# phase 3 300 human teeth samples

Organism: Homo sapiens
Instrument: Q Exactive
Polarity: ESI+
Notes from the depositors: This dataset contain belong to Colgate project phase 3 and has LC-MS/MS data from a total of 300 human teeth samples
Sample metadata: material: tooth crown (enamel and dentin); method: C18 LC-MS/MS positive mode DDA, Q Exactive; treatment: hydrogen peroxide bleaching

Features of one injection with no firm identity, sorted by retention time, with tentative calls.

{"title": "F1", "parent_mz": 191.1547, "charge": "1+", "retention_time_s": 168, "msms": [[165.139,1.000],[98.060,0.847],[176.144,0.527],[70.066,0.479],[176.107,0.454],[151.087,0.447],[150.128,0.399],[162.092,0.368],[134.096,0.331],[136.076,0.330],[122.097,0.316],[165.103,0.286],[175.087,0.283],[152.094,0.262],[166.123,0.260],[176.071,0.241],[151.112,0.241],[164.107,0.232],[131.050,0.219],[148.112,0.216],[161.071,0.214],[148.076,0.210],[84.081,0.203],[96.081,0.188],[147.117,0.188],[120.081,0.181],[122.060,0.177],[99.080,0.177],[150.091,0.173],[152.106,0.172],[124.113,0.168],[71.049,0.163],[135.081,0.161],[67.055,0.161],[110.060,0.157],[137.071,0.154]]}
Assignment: Ion formula probably C12H19N2+. A better scan would help confirm this. Much of the strong signal is not assigned to this ion.

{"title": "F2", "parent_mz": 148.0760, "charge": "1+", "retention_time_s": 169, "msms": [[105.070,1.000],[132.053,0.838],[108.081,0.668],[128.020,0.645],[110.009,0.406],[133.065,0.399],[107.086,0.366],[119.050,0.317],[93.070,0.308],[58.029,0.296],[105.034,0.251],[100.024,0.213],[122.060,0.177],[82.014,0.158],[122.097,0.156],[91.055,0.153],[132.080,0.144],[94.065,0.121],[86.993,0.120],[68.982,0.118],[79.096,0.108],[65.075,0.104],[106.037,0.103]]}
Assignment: Ion formula probably C9H10NO+.

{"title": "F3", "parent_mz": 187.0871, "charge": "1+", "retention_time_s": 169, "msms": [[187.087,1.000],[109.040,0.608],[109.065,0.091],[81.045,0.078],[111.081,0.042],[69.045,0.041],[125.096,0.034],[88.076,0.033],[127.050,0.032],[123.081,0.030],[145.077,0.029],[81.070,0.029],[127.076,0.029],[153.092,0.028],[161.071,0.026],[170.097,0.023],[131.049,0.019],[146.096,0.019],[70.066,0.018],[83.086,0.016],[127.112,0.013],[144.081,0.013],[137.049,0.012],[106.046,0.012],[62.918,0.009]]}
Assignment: Ion C11H11N2O+, likely [M+H]+ of C11H10N2O; structure open.
Peak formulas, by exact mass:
  69.045: C3H5N2+
  81.045: C4H5N2+
  109.040: C5H5N2O+ (loss of C6H6)
  109.065: C7H9O+ (loss of C4H2N2)
  145.077: C9H9N2+ (loss of C2H2O)
  161.071: C9H9N2O+ (loss of C2H2)
  187.087: C11H11N2O+ (precursor)

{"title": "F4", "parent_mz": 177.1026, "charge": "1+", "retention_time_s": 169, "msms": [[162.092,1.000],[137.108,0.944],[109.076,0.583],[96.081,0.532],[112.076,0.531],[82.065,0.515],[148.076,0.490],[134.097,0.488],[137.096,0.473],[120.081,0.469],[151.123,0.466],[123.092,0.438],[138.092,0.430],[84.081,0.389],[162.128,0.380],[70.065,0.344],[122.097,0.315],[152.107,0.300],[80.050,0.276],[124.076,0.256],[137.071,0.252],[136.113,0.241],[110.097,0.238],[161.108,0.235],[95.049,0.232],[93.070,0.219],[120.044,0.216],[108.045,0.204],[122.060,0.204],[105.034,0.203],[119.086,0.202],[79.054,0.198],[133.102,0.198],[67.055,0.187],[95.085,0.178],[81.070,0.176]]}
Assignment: Ion formula probably C10H13N2O+.
Peak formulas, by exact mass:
  67.055: C5H7+
  70.065: C4H8N+
  79.054: C6H7+ (loss of C4H6N2O)
  80.050: C5H6N+ (loss of C5H7NO)
  81.070: C6H9+ (loss of C4H4N2O)
  82.065: C5H8N+ (loss of C5H5NO)
  84.081: C5H10N+ (loss of C5H3NO)
  93.070: C7H9+ (loss of C3H4N2O)
  95.049: C6H7O+ (loss of C4H6N2)
  95.085: C7H11+ (loss of C3H2N2O)
  96.081: C6H10N+ (loss of C4H3NO)
  105.034: C7H5O+ (loss of C3H8N2)
  108.045: C6H6NO+ (loss of C4H7N)
  109.076: C6H9N2+ (loss of C4H4O)
  110.097: C7H12N+ (loss of C3HNO)
  112.076: C6H10NO+ (loss of C4H3N)
  119.086: C9H11+ (loss of CH2N2O)
  120.044: C7H6NO+ (loss of C3H7N)
  120.081: C8H10N+ (loss of C2H3NO)
  122.060: C7H8NO+ (loss of C3H5N)
  122.097: C8H12N+ (loss of C2HNO)
  123.092: C7H11N2+ (loss of C3H2O)
  124.076: C7H10NO+ (loss of C3H3N)
  134.097: C9H12N+ (loss of HNCO)
  137.071: C7H9N2O+ (loss of C3H4)
  137.096: C9H13O+ (loss of CN2)
  138.092: C8H12NO+ (loss of C2HN)
  148.076: C9H10NO+ (loss of CH3N)
Chance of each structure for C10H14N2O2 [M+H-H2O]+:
  O=C1C2CCCN2C(=O)C2CCCN12 14%
  other 86%

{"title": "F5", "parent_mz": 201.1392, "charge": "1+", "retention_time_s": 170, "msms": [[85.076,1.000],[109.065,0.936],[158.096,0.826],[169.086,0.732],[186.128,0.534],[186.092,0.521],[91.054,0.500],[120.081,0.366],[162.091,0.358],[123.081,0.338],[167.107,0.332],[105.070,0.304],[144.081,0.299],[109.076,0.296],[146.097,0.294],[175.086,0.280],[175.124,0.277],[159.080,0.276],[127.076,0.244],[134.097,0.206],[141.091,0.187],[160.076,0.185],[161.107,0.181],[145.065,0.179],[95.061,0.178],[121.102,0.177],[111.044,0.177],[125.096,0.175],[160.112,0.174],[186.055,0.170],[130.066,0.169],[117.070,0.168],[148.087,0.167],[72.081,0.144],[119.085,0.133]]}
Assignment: Ion formula probably C13H17N2+. A better scan would help confirm this.

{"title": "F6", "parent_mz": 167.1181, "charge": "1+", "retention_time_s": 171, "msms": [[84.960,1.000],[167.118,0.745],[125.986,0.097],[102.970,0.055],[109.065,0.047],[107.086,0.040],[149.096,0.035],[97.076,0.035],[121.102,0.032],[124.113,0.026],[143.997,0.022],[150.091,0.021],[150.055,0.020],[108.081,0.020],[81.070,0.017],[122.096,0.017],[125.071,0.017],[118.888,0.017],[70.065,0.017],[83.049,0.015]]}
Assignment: Ion formula C9H15N2O+; adduct and structure open.

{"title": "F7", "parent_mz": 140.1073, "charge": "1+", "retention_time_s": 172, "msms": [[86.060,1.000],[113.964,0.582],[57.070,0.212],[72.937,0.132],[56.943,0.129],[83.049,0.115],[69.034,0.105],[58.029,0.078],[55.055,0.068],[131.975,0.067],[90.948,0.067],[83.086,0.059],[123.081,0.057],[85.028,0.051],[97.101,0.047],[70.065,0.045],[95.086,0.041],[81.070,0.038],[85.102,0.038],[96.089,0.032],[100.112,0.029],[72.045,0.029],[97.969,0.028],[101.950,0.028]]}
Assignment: Ion formula probably C8H14NO+.
Peak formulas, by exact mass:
  55.055: C4H7+ (loss of C4H7NO)
  57.070: C4H9+ (loss of C4H5NO)
  58.029: C2H4NO+ (loss of C6H10)
  69.034: C4H5O+ (loss of C4H9N)
  70.065: C4H8N+ (loss of C4H6O)
  83.049: C5H7O+ (loss of C3H7N)
  83.086: C6H11+ (loss of C2H3NO)
  86.060: C4H8NO+ (loss of C4H6)
  95.086: C7H11+ (loss of CH3NO)
  97.101: C7H13+ (loss of HNCO)
  123.081: C8H11O+ (loss of NH3)

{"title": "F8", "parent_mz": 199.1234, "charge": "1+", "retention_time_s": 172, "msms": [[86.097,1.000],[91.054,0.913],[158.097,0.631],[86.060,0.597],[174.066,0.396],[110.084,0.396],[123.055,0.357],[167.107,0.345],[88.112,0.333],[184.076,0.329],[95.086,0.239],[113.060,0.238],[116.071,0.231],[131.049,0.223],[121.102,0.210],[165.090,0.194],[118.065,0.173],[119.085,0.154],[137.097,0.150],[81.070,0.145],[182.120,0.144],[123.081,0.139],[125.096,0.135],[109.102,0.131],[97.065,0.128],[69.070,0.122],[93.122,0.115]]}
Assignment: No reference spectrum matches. Tentative formulas, best first: C13H15N2+, score 0.45. By mass alone: 158.097 C11H12N+, 121.102 C9H13+, 119.085 C9H11+, 118.065 C8H8N+, 109.102 C8H13+, 95.086 C7H11+, 91.054 C7H7+, 81.070 C6H9+, 69.070 C5H9+.

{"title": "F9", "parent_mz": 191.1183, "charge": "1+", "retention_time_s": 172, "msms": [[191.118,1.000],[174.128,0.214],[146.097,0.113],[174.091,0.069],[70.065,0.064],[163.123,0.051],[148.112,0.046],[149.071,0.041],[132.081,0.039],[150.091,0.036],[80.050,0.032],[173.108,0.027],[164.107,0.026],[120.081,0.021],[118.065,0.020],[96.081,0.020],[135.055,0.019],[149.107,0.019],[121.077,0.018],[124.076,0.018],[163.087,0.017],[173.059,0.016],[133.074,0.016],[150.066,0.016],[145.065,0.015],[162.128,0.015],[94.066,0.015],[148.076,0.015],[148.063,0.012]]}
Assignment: Ion formula probably C11H15N2O+.
Peak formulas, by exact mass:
  70.065: C4H8N+
  80.050: C5H6N+
  94.066: C6H8N+ (loss of C5H7NO)
  96.081: C6H10N+ (loss of C5H5NO)
  118.065: C8H8N+ (loss of C3H7NO)
  120.081: C8H10N+ (loss of C3H5NO)
  121.077: C7H9N2+ (loss of C4H6O)
  124.076: C7H10NO+ (loss of C4H5N)
  132.081: C9H10N+ (loss of C2H5NO)
  135.055: C7H7N2O+ (loss of C4H8)
  145.065: C10H9O+ (loss of CH6N2)
  146.097: C10H12N+ (loss of CH3NO)
  148.076: C9H10NO+ (loss of C2H5N)
  148.112: C10H14N+ (loss of HNCO)
  149.071: C8H9N2O+ (loss of C3H6)
  149.107: C9H13N2+ (loss of C2H2O)
  150.091: C9H12NO+ (loss of C2H3N)
  163.087: C9H11N2O+ (loss of C2H4)
  163.123: C10H15N2+ (loss of CO)
  164.107: C10H14NO+ (loss of HCN)
  173.108: C11H13N2+ (loss of H2O)
  174.091: C11H12NO+ (loss of NH3)
  191.118: C11H15N2O+ (precursor)

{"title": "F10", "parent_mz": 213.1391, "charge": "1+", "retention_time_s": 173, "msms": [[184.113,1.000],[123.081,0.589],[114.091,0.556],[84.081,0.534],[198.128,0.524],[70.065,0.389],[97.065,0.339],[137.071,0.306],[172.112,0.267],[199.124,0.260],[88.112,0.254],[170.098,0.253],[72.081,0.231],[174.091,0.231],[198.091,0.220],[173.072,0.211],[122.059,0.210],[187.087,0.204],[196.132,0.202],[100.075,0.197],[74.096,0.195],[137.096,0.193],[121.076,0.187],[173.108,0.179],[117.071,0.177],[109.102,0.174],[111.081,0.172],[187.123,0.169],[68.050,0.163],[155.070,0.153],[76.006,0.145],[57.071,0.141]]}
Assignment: Ion formula probably C14H17N2+. A better scan would help confirm this.

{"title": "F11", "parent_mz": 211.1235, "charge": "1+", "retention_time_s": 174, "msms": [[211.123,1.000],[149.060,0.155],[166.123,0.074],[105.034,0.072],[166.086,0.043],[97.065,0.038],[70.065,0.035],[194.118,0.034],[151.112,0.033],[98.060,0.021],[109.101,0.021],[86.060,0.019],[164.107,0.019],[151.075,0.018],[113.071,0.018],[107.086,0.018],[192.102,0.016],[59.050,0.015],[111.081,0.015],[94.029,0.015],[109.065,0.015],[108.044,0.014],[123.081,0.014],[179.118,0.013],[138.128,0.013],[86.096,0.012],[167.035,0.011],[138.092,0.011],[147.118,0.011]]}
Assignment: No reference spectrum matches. Formula: undetermined. By mass alone: 109.101 C8H13+, 107.086 C8H11+, 86.096 C5H12N+.

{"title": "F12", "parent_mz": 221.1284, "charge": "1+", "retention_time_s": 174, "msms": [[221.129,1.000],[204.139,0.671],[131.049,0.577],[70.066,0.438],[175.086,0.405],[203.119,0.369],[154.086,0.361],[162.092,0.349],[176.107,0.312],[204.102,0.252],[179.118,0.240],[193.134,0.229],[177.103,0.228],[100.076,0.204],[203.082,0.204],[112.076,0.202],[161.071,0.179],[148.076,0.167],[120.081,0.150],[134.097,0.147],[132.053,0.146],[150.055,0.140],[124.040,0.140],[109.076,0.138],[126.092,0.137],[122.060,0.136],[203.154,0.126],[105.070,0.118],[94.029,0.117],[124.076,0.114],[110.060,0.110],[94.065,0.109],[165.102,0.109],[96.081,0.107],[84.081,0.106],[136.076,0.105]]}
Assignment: Ion C12H17N2O2+, likely [M+H]+ of C12H16N2O2; structure open.
Peak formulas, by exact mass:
  70.066: C4H8N+
  84.081: C5H10N+
  94.029: C5H4NO+
  94.065: C6H8N+
  96.081: C6H10N+
  100.076: C5H10NO+
  105.070: C8H9+
  109.076: C6H9N2+
  110.060: C6H8NO+
  112.076: C6H10NO+
  120.081: C8H10N+
  122.060: C7H8NO+ (loss of C5H9NO)
  124.040: C6H6NO2+ (loss of C6H11N)
  124.076: C7H10NO+ (loss of C5H7NO)
  126.092: C7H12NO+ (loss of C5H5NO)
  131.049: C9H7O+ (loss of C3H10N2O)
  134.097: C9H12N+ (loss of C3H5NO2)
  136.076: C8H10NO+ (loss of C4H7NO)
  148.076: C9H10NO+ (loss of C3H7NO)
  150.055: C8H8NO2+ (loss of C4H9N)
  154.086: C8H12NO2+ (loss of C4H5N)
  161.071: C9H9N2O+ (loss of C3H8O)
  162.092: C10H12NO+ (loss of C2H5NO)
  165.102: C9H13N2O+ (loss of C3H4O)
  176.107: C11H14NO+ (loss of CH3NO)
  177.103: C10H13N2O+ (loss of C2H4O)
  179.118: C10H15N2O+ (loss of C2H2O)
  193.134: C11H17N2O+ (loss of CO)
  203.119: C12H15N2O+ (loss of H2O)
  204.102: C12H14NO2+ (loss of NH3)
  221.129: C12H17N2O2+ (precursor)

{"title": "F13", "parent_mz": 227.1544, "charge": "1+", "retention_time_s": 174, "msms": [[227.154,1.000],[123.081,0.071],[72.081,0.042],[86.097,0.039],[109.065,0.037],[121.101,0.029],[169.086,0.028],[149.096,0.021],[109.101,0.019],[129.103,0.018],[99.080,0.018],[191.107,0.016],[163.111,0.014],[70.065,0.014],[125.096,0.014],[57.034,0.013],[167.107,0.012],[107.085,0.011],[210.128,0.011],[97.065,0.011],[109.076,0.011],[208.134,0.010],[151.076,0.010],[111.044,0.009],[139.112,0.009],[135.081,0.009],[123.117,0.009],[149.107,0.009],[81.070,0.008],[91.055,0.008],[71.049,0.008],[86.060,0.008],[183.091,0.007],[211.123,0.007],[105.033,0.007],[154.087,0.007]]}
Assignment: Ion C15H19N2+, likely [M+H]+ of C15H18N2; structure open.

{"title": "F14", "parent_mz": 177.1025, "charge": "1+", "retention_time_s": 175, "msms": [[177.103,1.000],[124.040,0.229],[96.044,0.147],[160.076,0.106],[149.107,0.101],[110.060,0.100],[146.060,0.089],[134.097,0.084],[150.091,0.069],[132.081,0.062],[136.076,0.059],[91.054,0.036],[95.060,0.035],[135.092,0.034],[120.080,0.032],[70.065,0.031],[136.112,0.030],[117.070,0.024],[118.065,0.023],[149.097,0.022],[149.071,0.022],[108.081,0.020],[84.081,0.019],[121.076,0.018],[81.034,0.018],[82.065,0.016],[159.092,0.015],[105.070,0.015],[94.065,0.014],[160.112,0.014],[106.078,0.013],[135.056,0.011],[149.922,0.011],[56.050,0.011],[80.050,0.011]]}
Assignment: Ion formula C10H13N2O+; adduct and structure open.
Peak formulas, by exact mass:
  56.050: C3H6N+
  70.065: C4H8N+
  80.050: C5H6N+ (loss of C5H7NO)
  81.034: C5H5O+ (loss of C5H8N2)
  82.065: C5H8N+ (loss of C5H5NO)
  84.081: C5H10N+ (loss of C5H3NO)
  91.054: C7H7+ (loss of C3H6N2O)
  94.065: C6H8N+ (loss of C4H5NO)
  95.060: C5H7N2+ (loss of C5H6O)
  96.044: C5H6NO+ (loss of C5H7N)
  105.070: C8H9+ (loss of C2H4N2O)
  108.081: C7H10N+ (loss of C3H3NO)
  110.060: C6H8NO+ (loss of C4H5N)
  117.070: C9H9+ (loss of CH4N2O)
  118.065: C8H8N+ (loss of C2H5NO)
  120.080: C8H10N+ (loss of C2H3NO)
  121.076: C7H9N2+ (loss of C3H4O)
  132.081: C9H10N+ (loss of CH3NO)
  134.097: C9H12N+ (loss of HNCO)
  135.056: C7H7N2O+ (loss of C3H6)
  135.092: C8H11N2+ (loss of C2H2O)
  136.076: C8H10NO+ (loss of C2H3N)
  146.060: C9H8NO+ (loss of CH5N)
  149.071: C8H9N2O+ (loss of C2H4)
  149.107: C9H13N2+ (loss of CO)
  150.091: C9H12NO+ (loss of HCN)
  159.092: C10H11N2+ (loss of H2O)
  160.076: C10H10NO+ (loss of NH3)
  177.103: C10H13N2O+ (precursor)

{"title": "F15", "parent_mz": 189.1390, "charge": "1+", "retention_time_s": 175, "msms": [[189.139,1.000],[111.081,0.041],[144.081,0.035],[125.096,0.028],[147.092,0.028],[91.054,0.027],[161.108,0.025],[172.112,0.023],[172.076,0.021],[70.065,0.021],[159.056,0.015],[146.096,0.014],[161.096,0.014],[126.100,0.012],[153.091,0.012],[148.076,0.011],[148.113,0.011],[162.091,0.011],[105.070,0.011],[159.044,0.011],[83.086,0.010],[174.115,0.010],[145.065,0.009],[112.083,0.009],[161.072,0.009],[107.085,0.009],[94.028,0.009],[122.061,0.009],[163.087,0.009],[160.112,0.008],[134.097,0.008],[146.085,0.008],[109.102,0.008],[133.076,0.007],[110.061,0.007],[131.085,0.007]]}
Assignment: Ion formula probably C12H17N2+. A better scan would help confirm this.
Peak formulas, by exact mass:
  70.065: C4H8N+
  83.086: C6H11+
  91.054: C7H7+ (loss of C5H10N2)
  105.070: C8H9+ (loss of C4H8N2)
  107.085: C8H11+ (loss of C4H6N2)
  109.102: C8H13+ (loss of C4H4N2)
  131.085: C10H11+ (loss of C2H6N2)
  133.076: C8H9N2+ (loss of C4H8)
  134.097: C9H12N+ (loss of C3H5N)
  144.081: C10H10N+ (loss of C2H7N)
  146.096: C10H12N+ (loss of C2H5N)
  147.092: C9H11N2+ (loss of C3H6)
  148.113: C10H14N+ (loss of C2H3N)
  160.112: C11H14N+ (loss of CH3N)
  161.108: C10H13N2+ (loss of C2H4)
  172.112: C12H14N+ (loss of NH3)
  174.115: C11H14N2+•
  189.139: C12H17N2+ (precursor)

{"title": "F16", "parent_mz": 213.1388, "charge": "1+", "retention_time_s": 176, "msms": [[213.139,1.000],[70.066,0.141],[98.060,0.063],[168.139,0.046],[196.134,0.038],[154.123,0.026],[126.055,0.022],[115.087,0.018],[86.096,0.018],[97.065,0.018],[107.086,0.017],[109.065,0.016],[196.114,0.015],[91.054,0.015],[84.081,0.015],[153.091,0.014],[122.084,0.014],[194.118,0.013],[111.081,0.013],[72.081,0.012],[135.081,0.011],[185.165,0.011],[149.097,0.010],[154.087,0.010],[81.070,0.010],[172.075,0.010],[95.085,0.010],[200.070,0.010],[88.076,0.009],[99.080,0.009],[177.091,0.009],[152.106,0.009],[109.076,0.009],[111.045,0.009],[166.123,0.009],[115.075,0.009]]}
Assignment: Ion formula C14H17N2+; adduct and structure open. A better scan would help confirm this.
